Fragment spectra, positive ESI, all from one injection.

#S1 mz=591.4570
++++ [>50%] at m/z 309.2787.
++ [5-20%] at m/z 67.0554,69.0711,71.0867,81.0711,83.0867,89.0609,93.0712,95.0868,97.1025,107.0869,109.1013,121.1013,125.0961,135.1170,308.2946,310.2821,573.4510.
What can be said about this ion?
Small ions: 135.1170 C10H15+, 125.0961 C8H13O+, 109.1013 C8H13+. Formula: undetermined. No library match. It comes off at 509 s.

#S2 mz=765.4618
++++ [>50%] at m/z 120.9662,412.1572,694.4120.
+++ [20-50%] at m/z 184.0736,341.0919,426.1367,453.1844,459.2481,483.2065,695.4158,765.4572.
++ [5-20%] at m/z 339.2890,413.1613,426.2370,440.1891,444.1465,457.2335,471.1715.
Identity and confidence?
Formula: undetermined. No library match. It comes off at 511 s.

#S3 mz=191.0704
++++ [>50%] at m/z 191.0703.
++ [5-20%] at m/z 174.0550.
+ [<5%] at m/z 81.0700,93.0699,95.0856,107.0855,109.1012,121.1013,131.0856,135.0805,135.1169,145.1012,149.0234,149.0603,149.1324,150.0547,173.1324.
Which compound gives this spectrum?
Reads as calcium adduct ion (CaC5H15N2O3+). Estimated probability 0.57. It comes off at 511 s.

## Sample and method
Source: Alternaria
Acquired on: Q Exactive
Method: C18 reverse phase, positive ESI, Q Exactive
Material: fungal culture extract
Time: 3 weeks
Extract: ethyl acetate
Data set: Chemical and Genetic Fungal Diversity
Accession: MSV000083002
